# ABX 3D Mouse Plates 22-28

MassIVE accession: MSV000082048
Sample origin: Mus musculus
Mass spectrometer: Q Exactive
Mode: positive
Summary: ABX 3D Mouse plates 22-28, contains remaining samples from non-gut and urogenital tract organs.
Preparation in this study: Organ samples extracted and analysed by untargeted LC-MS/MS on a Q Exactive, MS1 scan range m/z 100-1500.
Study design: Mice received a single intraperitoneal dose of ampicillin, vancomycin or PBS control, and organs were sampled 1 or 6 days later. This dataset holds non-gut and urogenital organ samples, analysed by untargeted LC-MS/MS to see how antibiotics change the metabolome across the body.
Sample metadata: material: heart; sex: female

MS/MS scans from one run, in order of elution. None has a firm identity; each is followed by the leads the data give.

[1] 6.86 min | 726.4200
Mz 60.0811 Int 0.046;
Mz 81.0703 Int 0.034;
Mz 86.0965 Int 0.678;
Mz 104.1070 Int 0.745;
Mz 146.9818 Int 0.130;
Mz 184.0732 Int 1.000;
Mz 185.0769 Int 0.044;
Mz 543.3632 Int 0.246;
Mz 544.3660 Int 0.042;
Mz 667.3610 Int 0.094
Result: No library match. No formula scored well. Fragments with one fitting formula: 104.1070 C5H14NO+, 86.0965 C5H12N+. Possible markers: 104.1070 (choline).

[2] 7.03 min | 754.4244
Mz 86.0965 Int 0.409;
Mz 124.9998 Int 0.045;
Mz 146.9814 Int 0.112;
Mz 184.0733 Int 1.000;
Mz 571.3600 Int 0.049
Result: Tentative composition C37H66NNaO11P+.
Peak formulas, by exact mass: 86.0965: C5H12N+ | 146.9814: C2H5NaO4P+

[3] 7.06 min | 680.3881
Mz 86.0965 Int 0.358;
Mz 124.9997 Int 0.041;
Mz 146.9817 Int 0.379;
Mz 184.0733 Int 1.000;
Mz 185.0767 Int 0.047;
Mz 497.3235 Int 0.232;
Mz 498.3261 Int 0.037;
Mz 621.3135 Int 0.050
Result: Tentative composition C34H60NNaO9P+.
Peak formulas, by exact mass: 86.0965: C5H12N+ | 146.9817: C2H5NaO4P+

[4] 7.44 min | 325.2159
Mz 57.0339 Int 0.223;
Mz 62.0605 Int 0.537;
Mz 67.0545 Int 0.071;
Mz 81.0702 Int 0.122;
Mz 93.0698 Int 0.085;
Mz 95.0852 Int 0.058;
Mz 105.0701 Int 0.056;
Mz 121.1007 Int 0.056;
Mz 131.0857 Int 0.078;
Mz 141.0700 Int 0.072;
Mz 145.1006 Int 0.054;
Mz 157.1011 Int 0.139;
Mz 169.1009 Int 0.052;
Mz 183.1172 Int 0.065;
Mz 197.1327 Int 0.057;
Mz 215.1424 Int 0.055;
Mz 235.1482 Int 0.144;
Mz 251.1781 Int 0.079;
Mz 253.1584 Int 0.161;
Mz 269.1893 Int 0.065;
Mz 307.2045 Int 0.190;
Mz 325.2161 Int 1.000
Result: Tentative composition C22H29O2+.
Peak formulas, by exact mass: 57.0339: C3H5O+ | 67.0545: C5H7+ | 81.0702: C6H9+ | 93.0698: C7H9+ | 95.0852: C7H11+ | 105.0701: C8H9+ | 121.1007: C9H13+ | 131.0857: C10H11+ loss of C12H18O2 | 141.0700: C11H9+ loss of C11H20O2 | 145.1006: C11H13+ loss of C11H16O2 | 157.1011: C12H13+ loss of C10H16O2 | 169.1009: C13H13+ loss of C9H16O2 | 183.1172: C14H15+ loss of C8H14O2 | 197.1327: C15H17+ loss of C7H12O2 | 215.1424: C15H19O+ loss of C7H10O | 235.1482: C18H19+ loss of C4H10O2 | 253.1584: C18H21O+ loss of C4H8O | 269.1893: C19H25O+ loss of C3H4O | 307.2045: C22H27O+ loss of H2O | 325.2161: C22H29O2+ (precursor)

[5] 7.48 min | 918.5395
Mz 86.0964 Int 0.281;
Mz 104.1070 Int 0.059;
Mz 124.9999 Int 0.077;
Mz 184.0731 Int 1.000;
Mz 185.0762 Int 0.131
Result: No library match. No formula scored well. Fragments with one fitting formula: 104.1070 C5H14NO+, 86.0964 C5H12N+.

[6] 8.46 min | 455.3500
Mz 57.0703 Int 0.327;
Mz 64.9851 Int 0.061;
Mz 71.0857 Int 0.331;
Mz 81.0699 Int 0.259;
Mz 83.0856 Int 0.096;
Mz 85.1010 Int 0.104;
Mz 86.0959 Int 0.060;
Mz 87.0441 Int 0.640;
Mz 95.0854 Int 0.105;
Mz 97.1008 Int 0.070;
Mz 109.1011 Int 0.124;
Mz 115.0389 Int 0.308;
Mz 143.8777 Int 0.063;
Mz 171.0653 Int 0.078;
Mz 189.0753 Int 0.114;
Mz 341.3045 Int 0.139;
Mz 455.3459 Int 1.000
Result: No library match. Tentative formulas, best first: C30H47O3+, score 0.35. Fragments with one fitting formula: 171.0653 C8H11O4+, 115.0389 C5H7O3+, 109.1011 C8H13+, 97.1008 C7H13+, 95.0854 C7H11+, 87.0441 C4H7O2+, 86.0959 C5H12N+, 85.1010 C6H13+, 83.0856 C6H11+, 81.0699 C6H9+, 71.0857 C5H11+, 57.0703 C4H9+.

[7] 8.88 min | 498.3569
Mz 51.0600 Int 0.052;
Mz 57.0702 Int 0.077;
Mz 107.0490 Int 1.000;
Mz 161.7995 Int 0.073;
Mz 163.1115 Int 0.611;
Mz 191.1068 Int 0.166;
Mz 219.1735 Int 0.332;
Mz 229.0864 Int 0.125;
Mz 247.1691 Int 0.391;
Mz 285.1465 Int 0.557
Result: Likely formula C31H44O4 ([M+NH4]+, ion C31H48NO4+).
Peak formulas, by exact mass: 57.0702: C4H9+ | 107.0490: C7H7O+ | 163.1115: C11H15O+ | 191.1068: C12H15O2+ | 219.1735: C15H23O+ | 229.0864: C14H13O3+ | 247.1691: C16H23O2+

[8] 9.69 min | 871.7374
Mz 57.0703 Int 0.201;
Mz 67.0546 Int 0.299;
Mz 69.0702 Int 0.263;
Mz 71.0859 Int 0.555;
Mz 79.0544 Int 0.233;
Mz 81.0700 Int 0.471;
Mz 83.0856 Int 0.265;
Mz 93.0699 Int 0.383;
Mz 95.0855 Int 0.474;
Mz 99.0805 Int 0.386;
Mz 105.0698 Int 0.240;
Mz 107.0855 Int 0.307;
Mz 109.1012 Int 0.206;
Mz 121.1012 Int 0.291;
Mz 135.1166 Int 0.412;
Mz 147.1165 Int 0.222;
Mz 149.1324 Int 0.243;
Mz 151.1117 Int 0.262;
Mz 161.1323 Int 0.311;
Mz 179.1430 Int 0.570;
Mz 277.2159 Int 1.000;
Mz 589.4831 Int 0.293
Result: Likely formula C55H98O7 ([M+H]+, ion C55H99O7+). Likely class: Glycerolipids.
Peak formulas, by exact mass: 57.0703: C4H9+ | 67.0546: C5H7+ | 69.0702: C5H9+ | 71.0859: C5H11+ | 79.0544: C6H7+ | 81.0700: C6H9+ | 83.0856: C6H11+ | 93.0699: C7H9+ | 95.0855: C7H11+ | 99.0805: C6H11O+ | 105.0698: C8H9+ | 107.0855: C8H11+ | 109.1012: C8H13+ | 121.1012: C9H13+ | 135.1166: C10H15+ | 147.1165: C11H15+ | 149.1324: C11H17+ | 151.1117: C10H15O+ | 161.1323: C12H17+ | 179.1430: C12H19O+ | 277.2159: C18H29O2+ | 589.4831: C37H65O5+

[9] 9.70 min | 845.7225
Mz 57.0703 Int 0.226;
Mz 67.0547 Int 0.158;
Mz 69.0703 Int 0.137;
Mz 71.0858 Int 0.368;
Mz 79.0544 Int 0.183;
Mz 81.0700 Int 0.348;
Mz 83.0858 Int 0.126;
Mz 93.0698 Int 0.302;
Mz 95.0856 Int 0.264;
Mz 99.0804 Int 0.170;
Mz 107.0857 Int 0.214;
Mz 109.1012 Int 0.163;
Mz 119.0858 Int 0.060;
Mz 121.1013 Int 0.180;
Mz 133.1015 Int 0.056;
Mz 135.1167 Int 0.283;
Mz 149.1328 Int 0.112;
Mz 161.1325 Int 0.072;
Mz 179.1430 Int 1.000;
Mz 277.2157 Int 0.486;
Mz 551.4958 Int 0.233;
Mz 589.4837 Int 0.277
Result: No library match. No formula scored well. Fragments with one fitting formula: 161.1325 C12H17+, 149.1328 C11H17+, 135.1167 C10H15+, 133.1015 C10H13+, 121.1013 C9H13+, 119.0858 C9H11+, 109.1012 C8H13+, 107.0857 C8H11+, 99.0804 C6H11O+, 95.0856 C7H11+, 93.0698 C7H9+, 83.0858 C6H11+, 81.0700 C6H9+, 79.0544 C6H7+, 71.0858 C5H11+, 69.0703 C5H9+, 67.0547 C5H7+, 57.0703 C4H9+.

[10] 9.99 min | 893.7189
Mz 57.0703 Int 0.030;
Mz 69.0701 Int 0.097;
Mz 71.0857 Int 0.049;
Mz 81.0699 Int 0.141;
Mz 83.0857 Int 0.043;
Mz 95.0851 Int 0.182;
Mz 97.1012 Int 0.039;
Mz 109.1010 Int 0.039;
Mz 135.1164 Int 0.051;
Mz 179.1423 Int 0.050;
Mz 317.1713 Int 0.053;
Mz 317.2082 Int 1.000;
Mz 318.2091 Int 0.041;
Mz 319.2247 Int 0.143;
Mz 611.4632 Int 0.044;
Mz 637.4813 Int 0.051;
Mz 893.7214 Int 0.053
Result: Tentative composition C55H98NaO7+.
Peak formulas, by exact mass: 69.0701: C5H9+ | 71.0857: C5H11+ | 81.0699: C6H9+ | 83.0857: C6H11+ | 95.0851: C7H11+ | 135.1164: C10H15+ | 179.1423: C12H19O+ | 317.1713: C17H26NaO4+ | 317.2082: C18H30NaO3+ | 319.2247: C18H32NaO3+ | 611.4632: C37H64NaO5+ | 637.4813: C39H66NaO5+ | 893.7214: C55H98NaO7+ (precursor)

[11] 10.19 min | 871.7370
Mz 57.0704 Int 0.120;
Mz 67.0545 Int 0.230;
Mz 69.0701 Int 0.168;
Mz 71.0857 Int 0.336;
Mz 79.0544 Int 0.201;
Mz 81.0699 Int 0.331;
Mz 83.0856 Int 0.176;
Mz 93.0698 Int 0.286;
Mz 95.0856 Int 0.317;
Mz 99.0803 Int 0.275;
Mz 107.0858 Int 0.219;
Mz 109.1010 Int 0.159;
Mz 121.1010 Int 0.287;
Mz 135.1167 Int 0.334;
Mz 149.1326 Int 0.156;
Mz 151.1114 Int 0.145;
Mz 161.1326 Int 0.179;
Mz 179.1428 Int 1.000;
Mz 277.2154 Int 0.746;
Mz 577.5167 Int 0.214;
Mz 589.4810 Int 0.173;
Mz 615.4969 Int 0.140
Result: Likely formula C55H98O7 ([M+H]+, ion C55H99O7+). Likely class: Glycerolipids.
Peak formulas, by exact mass: 57.0704: C4H9+ | 67.0545: C5H7+ | 69.0701: C5H9+ | 71.0857: C5H11+ | 79.0544: C6H7+ | 81.0699: C6H9+ | 83.0856: C6H11+ | 93.0698: C7H9+ | 95.0856: C7H11+ | 99.0803: C6H11O+ | 107.0858: C8H11+ | 109.1010: C8H13+ | 121.1010: C9H13+ | 135.1167: C10H15+ | 149.1326: C11H17+ | 151.1114: C10H15O+ | 161.1326: C12H17+ | 179.1428: C12H19O+ | 277.2154: C18H29O2+ | 577.5167: C37H69O4+ | 589.4810: C37H65O5+ | 615.4969: C39H67O5+

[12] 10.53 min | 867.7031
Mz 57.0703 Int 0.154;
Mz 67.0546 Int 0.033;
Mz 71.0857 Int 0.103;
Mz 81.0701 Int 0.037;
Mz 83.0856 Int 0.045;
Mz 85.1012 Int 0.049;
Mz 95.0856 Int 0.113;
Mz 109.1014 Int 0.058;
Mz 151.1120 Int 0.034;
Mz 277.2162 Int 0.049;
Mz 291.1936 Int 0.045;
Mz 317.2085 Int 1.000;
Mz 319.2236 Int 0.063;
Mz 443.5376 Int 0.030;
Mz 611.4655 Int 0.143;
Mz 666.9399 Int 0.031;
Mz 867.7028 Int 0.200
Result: Tentative composition C53H96NaO7+.
Peak formulas, by exact mass: 57.0703: C4H9+ | 71.0857: C5H11+ | 83.0856: C6H11+ | 85.1012: C6H13+ | 95.0856: C7H11+ | 109.1014: C8H13+ | 277.2162: C18H29O2+ | 291.1936: C16H28NaO3+ | 317.2085: C18H30NaO3+ | 319.2236: C18H32NaO3+ | 611.4655: C37H64NaO5+ | 867.7028: C53H96NaO7+ (precursor)

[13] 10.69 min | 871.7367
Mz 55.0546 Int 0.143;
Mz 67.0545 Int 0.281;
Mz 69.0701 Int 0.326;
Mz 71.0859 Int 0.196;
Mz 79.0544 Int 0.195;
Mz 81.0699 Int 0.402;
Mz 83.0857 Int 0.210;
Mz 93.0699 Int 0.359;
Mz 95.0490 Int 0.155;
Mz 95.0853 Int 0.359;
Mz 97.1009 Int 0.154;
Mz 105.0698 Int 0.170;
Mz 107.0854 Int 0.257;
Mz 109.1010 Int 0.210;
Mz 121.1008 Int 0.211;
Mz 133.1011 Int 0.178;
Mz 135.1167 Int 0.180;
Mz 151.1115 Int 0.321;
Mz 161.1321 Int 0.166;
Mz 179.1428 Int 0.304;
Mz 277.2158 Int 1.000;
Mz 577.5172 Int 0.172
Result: Tentative composition C55H99O7+.
Peak formulas, by exact mass: 55.0546: C4H7+ | 67.0545: C5H7+ | 69.0701: C5H9+ | 71.0859: C5H11+ | 79.0544: C6H7+ | 81.0699: C6H9+ | 83.0857: C6H11+ | 93.0699: C7H9+ | 95.0490: C6H7O+ | 95.0853: C7H11+ | 97.1009: C7H13+ | 105.0698: C8H9+ | 107.0854: C8H11+ | 109.1010: C8H13+ | 121.1008: C9H13+ | 133.1011: C10H13+ | 135.1167: C10H15+ | 151.1115: C10H15O+ | 161.1321: C12H17+ | 179.1428: C12H19O+ | 277.2158: C18H29O2+ | 577.5172: C37H69O4+

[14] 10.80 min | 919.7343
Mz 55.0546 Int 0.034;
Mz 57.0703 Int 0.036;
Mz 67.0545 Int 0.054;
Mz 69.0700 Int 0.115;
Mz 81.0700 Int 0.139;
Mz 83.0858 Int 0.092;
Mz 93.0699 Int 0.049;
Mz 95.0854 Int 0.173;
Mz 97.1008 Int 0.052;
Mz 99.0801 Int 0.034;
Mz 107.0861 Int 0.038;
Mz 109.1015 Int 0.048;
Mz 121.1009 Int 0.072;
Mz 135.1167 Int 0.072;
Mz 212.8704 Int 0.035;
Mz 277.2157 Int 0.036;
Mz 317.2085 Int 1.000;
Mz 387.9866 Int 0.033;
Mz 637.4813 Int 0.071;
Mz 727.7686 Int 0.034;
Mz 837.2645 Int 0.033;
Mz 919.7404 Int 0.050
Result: Tentative composition C57H100NaO7+.
Peak formulas, by exact mass: 67.0545: C5H7+ | 69.0700: C5H9+ | 81.0700: C6H9+ | 83.0858: C6H11+ | 93.0699: C7H9+ | 95.0854: C7H11+ | 97.1008: C7H13+ | 109.1015: C8H13+ | 121.1009: C9H13+ | 135.1167: C10H15+ | 317.2085: C18H30NaO3+ | 919.7404: C57H100NaO7+ (precursor)
